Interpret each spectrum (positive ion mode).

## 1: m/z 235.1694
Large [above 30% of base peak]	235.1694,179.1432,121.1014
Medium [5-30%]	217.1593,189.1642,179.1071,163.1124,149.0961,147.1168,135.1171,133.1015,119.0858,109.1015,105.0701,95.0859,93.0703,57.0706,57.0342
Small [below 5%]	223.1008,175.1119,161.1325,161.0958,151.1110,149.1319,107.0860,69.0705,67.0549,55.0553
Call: C15H23O2+; most likely C15H22O2 as [M+H]+. No structure assigned. Eluted at 530 s.
Peak assignments: 55.0553: C4H7+; 57.0342: C3H5O+; 57.0706: C4H9+; 67.0549: C5H7+; 69.0705: C5H9+; 93.0703: C7H9+; 95.0859: C7H11+; 105.0701: C8H9+; 107.0860: C8H11+; 109.1015: C8H13+; 119.0858: C9H11+; 121.1014: C9H13+; 133.1015: C10H13+; 135.1171: C10H15+; 147.1168: C11H15+ (loss of C4H8O2); 149.0961: C10H13O+ (loss of C5H10O); 161.0958: C11H13O+ (loss of C4H10O); 161.1325: C12H17+ (loss of C3H6O2); 163.1124: C11H15O+ (loss of C4H8O); 175.1119: C12H15O+ (loss of C3H8O); 179.1071: C11H15O2+ (loss of C4H8); 179.1432: C12H19O+ (loss of C3H4O); 189.1642: C14H21+ (loss of CH2O2); 217.1593: C15H21O+ (loss of H2O); 235.1694: C15H23O2+ (precursor)

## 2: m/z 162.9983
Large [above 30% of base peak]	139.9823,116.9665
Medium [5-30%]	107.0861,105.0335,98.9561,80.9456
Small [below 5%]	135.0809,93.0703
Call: Reads as inorganic or metal-containing ion. Eluted at 531 s.

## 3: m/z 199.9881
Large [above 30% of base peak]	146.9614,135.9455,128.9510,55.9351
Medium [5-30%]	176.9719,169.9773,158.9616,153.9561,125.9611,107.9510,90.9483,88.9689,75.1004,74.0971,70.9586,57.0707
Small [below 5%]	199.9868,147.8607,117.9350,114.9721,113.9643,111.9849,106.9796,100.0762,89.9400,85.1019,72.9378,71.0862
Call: Reads as inorganic or metal-containing ion. Eluted at 532 s.

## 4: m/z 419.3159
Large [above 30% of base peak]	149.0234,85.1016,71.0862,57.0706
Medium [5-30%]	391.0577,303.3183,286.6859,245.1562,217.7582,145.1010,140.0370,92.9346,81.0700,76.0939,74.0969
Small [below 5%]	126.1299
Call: C26H43O4+; most likely C26H42O4 as [M+H]+. No structure assigned. Eluted at 534 s.
Ranked candidates for C26H42O4 [M+H]+: Diisononyl phthalate, CC(C)CCCCCCOC(=O)c1ccccc1C(=O)OCCCCCCC(C)C, p=0.30; Bis(3,5,5-trimethylhexyl) phthalate, CC(CCOC(=O)c1ccccc1C(=O)OCCC(C)CC(C)(C)C)CC(C)(C)C, p=0.05; bis(2,4-dimethylheptyl) benzene-1,2-dicarboxylate, CCCC(C)CC(C)COC(=O)c1ccccc1C(=O)OCC(C)CC(C)CCC, p=0.03; none of these, p=0.62
Peak assignments: 57.0706: C4H9+; 71.0862: C5H11+; 81.0700: C6H9+; 85.1016: C6H13+; 145.1010: C11H13+; 149.0234: C8H5O3+

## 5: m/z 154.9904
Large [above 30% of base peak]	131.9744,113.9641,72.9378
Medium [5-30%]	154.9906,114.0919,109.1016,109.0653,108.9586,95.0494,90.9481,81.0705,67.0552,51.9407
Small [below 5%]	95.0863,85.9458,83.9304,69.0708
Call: Reads as inorganic or metal-containing ion. Eluted at 535 s.

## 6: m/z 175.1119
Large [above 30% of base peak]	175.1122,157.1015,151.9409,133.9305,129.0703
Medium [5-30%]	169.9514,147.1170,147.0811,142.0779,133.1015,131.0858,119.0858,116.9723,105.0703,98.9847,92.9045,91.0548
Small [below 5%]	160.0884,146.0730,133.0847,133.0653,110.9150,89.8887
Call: Ion formula C12H15O+; adduct and structure open. Eluted at 536 s.

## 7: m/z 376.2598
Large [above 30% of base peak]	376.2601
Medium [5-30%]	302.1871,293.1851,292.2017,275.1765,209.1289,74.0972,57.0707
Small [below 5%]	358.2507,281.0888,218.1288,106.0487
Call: [M+H]+ of C21H33N3O3, probably CC(C)(C)C(=O)Nc1cc(NC(=O)C(C)(C)C)cc(NC(=O)C(C)(C)C)c1. Class: Benzene and substituted derivatives. Eluted at 538 s.
Ranked candidates for C21H33N3O3 [M+H]+: CC(C)(C)C(=O)Nc1cc(NC(=O)C(C)(C)C)cc(NC(=O)C(C)(C)C)c1, p=0.72; none of these, p=0.28
Peak assignments: 57.0707: C4H9+ (*C(C)(C)C); 74.0972: C4H12N+; 209.1289: C11H17N2O2+; 218.1288: C12H16N3O+; 275.1765: C16H23N2O2+ (*c1cc(NC(=O)C(C)(C)C)cc(NC(=O)C(C)(C)C)c1); 302.1871: C17H24N3O2+ (loss of C4H10O); 358.2507: C21H32N3O2+ (loss of H2O); 376.2601: C21H34N3O3+ (precursor)

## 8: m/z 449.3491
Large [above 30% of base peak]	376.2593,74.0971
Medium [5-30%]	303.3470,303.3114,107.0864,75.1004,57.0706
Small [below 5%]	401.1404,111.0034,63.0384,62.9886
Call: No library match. No confident formula. Fragments with one fitting formula: 107.0864 C8H11+, 74.0971 C4H12N+. Eluted at 538 s.

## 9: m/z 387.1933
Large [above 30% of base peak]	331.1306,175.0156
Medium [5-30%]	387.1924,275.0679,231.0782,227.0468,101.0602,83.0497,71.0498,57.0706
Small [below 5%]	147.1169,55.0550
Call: Best ion formula, uncertain: C21H27N2O5+. Eluted at 544 s.
Peak assignments: 57.0706: C4H9+; 71.0498: C4H7O+; 83.0497: C5H7O+; 101.0602: C5H9O2+; 227.0468: C12H7N2O3+; 231.0782: C12H11N2O3+; 275.0679: C13H11N2O5+; 331.1306: C17H19N2O5+ (loss of C4H8); 387.1924: C21H27N2O5+ (precursor)

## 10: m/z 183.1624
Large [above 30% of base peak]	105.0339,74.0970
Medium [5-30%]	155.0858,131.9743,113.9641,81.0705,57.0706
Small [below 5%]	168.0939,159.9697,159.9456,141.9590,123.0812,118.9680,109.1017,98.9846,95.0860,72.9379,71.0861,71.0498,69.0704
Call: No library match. No confident formula. Fragments with one fitting formula: 74.0970 C4H12N+. Eluted at 547 s.

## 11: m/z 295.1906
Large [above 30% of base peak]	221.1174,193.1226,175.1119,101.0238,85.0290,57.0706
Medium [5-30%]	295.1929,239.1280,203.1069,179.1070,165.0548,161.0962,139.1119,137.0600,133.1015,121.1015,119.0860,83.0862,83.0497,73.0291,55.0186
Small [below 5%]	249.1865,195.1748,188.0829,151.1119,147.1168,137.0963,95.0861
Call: C17H27O4+; most likely C17H26O4 as [M+H]+. No structure assigned. Eluted at 549 s.
Peak assignments: 55.0186: C3H3O+; 57.0706: C4H9+; 73.0291: C3H5O2+; 83.0497: C5H7O+; 83.0862: C6H11+; 85.0290: C4H5O2+; 101.0238: C4H5O3+; 119.0860: C9H11+; 121.1015: C9H13+; 133.1015: C10H13+; 137.0600: C8H9O2+; 137.0963: C9H13O+; 139.1119: C9H15O+; 147.1168: C11H15+; 161.0962: C11H13O+; 165.0548: C9H9O3+; 175.1119: C12H15O+; 179.1070: C11H15O2+; 193.1226: C12H17O2+; 221.1174: C13H17O3+ (loss of C4H10O); 239.1280: C13H19O4+ (loss of C4H8); 295.1929: C17H27O4+ (precursor)

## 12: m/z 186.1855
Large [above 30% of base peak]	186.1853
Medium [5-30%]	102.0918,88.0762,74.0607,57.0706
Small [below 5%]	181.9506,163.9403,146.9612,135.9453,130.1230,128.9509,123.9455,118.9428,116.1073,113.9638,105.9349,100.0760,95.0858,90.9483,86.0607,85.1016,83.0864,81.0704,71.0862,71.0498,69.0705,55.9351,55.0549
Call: Likely undecanamide, CCCCCCCCCCC(N)=O or a close isomer (C11H23NO, [M+H]+). Class: Fatty Acyls. Eluted at 551 s.
Ranked candidates for C11H23NO [M+H]+: undecanamide, CCCCCCCCCCC(N)=O, p=0.73; none of these, p=0.27
Peak assignments: 57.0706: C4H9+; 69.0705: C5H9+; 71.0862: C5H11+; 74.0607: C3H8NO+; 83.0864: C6H11+; 85.1016: C6H13+; 88.0762: C4H10NO+ (loss of C7H14); 100.0760: C5H10NO+ (loss of C6H14); 102.0918: C5H12NO+ (loss of C6H12); 116.1073: C6H14NO+ (loss of C5H10); 130.1230: C7H16NO+ (loss of C4H8); 186.1853: C11H24NO+ (precursor)

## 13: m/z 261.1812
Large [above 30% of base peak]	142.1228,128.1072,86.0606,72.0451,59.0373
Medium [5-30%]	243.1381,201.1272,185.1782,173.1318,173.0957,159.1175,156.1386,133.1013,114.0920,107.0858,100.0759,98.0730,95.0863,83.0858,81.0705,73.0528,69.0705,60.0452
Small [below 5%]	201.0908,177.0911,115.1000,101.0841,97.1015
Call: C12H25N2O4+; most likely C12H24N2O4 as [M+H]+. No structure assigned. Eluted at 553 s.
Peak assignments: 60.0452: C2H6NO+; 69.0705: C5H9+; 72.0451: C3H6NO+; 81.0705: C6H9+; 83.0858: C6H11+; 86.0606: C4H8NO+; 95.0863: C7H11+; 97.1015: C7H13+; 100.0759: C5H10NO+; 107.0858: C8H11+; 114.0920: C6H12NO+; 128.1072: C7H14NO+; 133.1013: C10H13+; 142.1228: C8H16NO+; 156.1386: C9H18NO+

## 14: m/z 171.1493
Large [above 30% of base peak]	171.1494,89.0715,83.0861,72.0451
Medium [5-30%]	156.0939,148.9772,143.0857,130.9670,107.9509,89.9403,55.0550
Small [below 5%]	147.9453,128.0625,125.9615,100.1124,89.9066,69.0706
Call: [M+H]+ of C9H18N2O; best candidate, uncertain: 3-Cyclohexyl-1,1-dimethylurea, CN(C)C(=O)NC1CCCCC1. Eluted at 554 s.
Ranked candidates for C9H18N2O [M+H]+: 3-Cyclohexyl-1,1-dimethylurea, CN(C)C(=O)NC1CCCCC1, p=0.55; none of these, p=0.45
Peak assignments: 55.0550: C4H7+; 72.0451: C3H6NO+ (loss of C6H13N); 83.0861: C6H11+ (loss of C3H8N2O); 89.0715: C3H9N2O+ (loss of C6H10); 171.1494: C9H19N2O+ (precursor)

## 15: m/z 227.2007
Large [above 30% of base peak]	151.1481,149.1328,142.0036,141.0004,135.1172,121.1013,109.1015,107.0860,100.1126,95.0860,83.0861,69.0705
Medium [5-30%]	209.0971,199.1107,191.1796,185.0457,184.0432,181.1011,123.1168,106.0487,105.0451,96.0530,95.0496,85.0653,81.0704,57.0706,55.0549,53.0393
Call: C14H27O2+; most likely C14H26O2 as [M+H]+. No structure assigned. Eluted at 554 s.
Peak assignments: 53.0393: C4H5+; 55.0549: C4H7+; 57.0706: C4H9+; 69.0705: C5H9+; 81.0704: C6H9+; 83.0861: C6H11+; 85.0653: C5H9O+; 95.0496: C6H7O+; 95.0860: C7H11+; 107.0860: C8H11+; 109.1015: C8H13+; 121.1013: C9H13+; 123.1168: C9H15+; 149.1328: C11H17+ (loss of C3H10O2); 151.1481: C11H19+ (loss of C3H8O2); 191.1796: C14H23+ (loss of 2 H2O)

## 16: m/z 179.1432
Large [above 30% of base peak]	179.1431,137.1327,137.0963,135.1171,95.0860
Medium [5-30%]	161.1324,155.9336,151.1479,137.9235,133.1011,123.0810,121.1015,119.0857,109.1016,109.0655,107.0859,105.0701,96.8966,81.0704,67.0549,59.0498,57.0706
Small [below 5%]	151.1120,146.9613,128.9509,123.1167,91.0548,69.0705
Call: C12H19O+; most likely C12H18O as [M+H]+. No structure assigned. Eluted at 555 s.
Peak assignments: 57.0706: C4H9+; 59.0498: C3H7O+; 67.0549: C5H7+; 69.0705: C5H9+; 81.0704: C6H9+ (loss of C6H10O); 91.0548: C7H7+ (loss of C5H12O); 95.0860: C7H11+ (loss of C5H8O); 105.0701: C8H9+ (loss of C4H10O); 107.0859: C8H11+ (loss of C4H8O); 109.0655: C7H9O+ (loss of C5H10); 109.1016: C8H13+ (loss of C4H6O); 119.0857: C9H11+ (loss of C3H8O); 121.1015: C9H13+ (loss of C3H6O); 123.0810: C8H11O+ (loss of C4H8); 123.1167: C9H15+ (loss of C3H4O); 133.1011: C10H13+ (loss of C2H6O); 135.1171: C10H15+ (loss of C2H4O); 137.0963: C9H13O+ (loss of C3H6); 137.1327: C10H17+ (loss of C2H2O); 151.1120: C10H15O+ (loss of C2H4); 151.1479: C11H19+ (loss of CO); 161.1324: C12H17+ (loss of H2O); 179.1431: C12H19O+ (precursor)

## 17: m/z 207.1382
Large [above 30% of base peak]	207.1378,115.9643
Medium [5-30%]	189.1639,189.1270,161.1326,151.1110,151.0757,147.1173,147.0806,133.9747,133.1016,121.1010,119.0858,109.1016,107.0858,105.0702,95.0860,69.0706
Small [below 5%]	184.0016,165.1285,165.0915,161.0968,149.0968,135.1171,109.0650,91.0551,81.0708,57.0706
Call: Ion formula C13H19O2+; adduct and structure open. Eluted at 555 s.
Peak assignments: 57.0706: C4H9+; 69.0706: C5H9+; 81.0708: C6H9+; 91.0551: C7H7+; 95.0860: C7H11+; 105.0702: C8H9+; 107.0858: C8H11+; 109.0650: C7H9O+ (loss of C6H10O); 109.1016: C8H13+ (loss of C5H6O2); 119.0858: C9H11+ (loss of C4H8O2); 121.1010: C9H13+ (loss of C4H6O2); 133.1016: C10H13+ (loss of C3H6O2); 135.1171: C10H15+ (loss of C3H4O2); 147.0806: C10H11O+ (loss of C3H8O); 147.1173: C11H15+ (loss of C2H4O2); 149.0968: C10H13O+ (loss of C3H6O); 151.0757: C9H11O2+ (loss of C4H8); 161.0968: C11H13O+ (loss of C2H6O); 161.1326: C12H17+ (loss of CH2O2); 165.0915: C10H13O2+ (loss of C3H6); 165.1285: C11H17O+ (loss of C2H2O); 207.1378: C13H19O2+ (precursor)

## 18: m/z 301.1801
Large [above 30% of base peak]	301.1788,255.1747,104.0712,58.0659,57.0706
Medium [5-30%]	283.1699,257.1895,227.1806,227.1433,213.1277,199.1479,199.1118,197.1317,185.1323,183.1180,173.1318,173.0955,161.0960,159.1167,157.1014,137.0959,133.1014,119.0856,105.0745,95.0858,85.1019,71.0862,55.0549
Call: Ion formula C19H25O3+; adduct and structure open. Eluted at 557 s.
Peak assignments: 55.0549: C4H7+; 57.0706: C4H9+; 71.0862: C5H11+; 85.1019: C6H13+; 95.0858: C7H11+; 119.0856: C9H11+; 133.1014: C10H13+; 137.0959: C9H13O+; 157.1014: C12H13+; 159.1167: C12H15+; 161.0960: C11H13O+; 183.1180: C14H15+; 185.1323: C14H17+; 199.1118: C14H15O+; 199.1479: C15H19+; 213.1277: C15H17O+ (loss of C4H8O2); 227.1433: C16H19O+ (loss of C3H6O2); 227.1806: C17H23+ (loss of C2H2O3); 255.1747: C18H23O+ (loss of CH2O2); 283.1699: C19H23O2+ (loss of H2O); 301.1788: C19H25O3+ (precursor)

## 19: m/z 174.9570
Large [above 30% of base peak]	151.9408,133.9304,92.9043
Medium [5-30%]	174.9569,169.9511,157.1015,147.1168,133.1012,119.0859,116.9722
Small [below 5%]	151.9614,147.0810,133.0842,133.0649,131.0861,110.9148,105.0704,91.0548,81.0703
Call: Reads as inorganic or metal-containing ion. Eluted at 557 s.

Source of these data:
Source given for the study: environmental samples
MS platform: Q Exactive HF
Preparation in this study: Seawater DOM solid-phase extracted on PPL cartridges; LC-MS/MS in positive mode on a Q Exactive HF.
Sample metadata: method: LC-MS/MS positive mode, Q Exactive HF; material: seawater dissolved organic matter; extract: PPL solid-phase extraction; setting: incubation experiment E3
Project: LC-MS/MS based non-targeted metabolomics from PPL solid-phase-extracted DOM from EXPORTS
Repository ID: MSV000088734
